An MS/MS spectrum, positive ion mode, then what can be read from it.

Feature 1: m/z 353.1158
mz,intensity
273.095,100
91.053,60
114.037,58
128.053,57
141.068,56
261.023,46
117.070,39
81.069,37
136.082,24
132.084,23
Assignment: Ion formula probably C16H21N2O5S+. (p = 0.59). RT = 182 s.
Peaks:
- 261.023 C13H9O4S+ (C3H12N2O lost)
- 132.084 C6H14NS+
- 128.053 C6H10NS+
- 117.070 C9H9+
- 114.037 C5H8NS+
- 91.053 C7H7+
- 81.069 C6H9+

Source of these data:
Species: Mus musculus
Instrument: maXis
Title: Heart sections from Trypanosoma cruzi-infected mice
